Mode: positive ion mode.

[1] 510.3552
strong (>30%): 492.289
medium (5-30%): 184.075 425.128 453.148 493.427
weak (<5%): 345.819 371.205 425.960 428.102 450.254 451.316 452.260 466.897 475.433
Tentative composition C25H53NO7P+. Some main peaks are unassigned, so the spectrum may be mixed. RT 506 s.

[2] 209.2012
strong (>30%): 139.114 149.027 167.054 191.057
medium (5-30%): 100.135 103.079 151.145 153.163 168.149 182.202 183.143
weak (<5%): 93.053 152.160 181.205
By mass alone: 153.163 C11H21+. No confident formula. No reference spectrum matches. RT 609 s.

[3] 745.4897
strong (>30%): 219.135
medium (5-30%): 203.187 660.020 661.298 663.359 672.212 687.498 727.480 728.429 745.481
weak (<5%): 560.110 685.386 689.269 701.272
Candidate ion formulas, none certain: C42H70N2O7P+ (score 0.22, explains 39%). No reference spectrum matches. RT 668 s.

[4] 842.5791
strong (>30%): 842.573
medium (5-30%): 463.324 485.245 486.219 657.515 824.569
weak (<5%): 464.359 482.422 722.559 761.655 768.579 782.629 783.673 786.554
Precursor loses H2O to 824.569, C2H2O3 to 768.579. No confident formula. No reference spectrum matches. RT 846 s.

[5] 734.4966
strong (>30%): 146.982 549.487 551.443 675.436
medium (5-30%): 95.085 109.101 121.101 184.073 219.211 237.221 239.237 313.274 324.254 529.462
Tentative composition C38H73NO10P+. This scan alone may not settle the call. RT 932 s.
Assigned peaks: 95.085: C7H11+; 109.101: C8H13+; 121.101: C9H13+; 184.073: C5H15NO4P+; 219.211: C16H27+; 237.221: C16H29O+; 239.237: C16H31O+; 313.274: C19H37O3+; 324.254: C19H34NO3+; 529.462: C35H61O3+; 549.487: C35H65O4+; 551.443: C30H64O6P+

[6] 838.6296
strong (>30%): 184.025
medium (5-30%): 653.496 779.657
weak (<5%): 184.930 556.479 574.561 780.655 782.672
Tentative composition C48H89NO8P+. RT 1291 s.

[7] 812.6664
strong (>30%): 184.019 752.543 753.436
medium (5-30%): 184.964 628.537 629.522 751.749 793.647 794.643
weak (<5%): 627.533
Tentative composition C47H92N2O6P+. The selected precursor is its M+1 isotope peak. RT 1324 s.

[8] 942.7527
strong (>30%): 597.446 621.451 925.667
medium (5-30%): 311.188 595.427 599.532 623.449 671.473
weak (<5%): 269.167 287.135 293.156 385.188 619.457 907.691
Ion formula C61H100NO6+; adduct and structure open. This scan alone may not settle the call. RT 1567 s.

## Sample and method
Species: Homo sapiens
MS platform: LTQ Orbitrap Velos
Study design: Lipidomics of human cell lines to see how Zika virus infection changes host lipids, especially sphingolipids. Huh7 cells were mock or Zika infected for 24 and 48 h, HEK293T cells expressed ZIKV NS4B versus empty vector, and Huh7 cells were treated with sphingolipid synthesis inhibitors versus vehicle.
This injection: time: 24 h post infection; method: positive ion mode lipidomics, LC-MS/MS; strain: Huh7 cell line; material: cultured cells (lipid extract); treatment: mock infection
Title: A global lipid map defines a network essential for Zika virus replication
Keywords: lipidomics, Zika virus
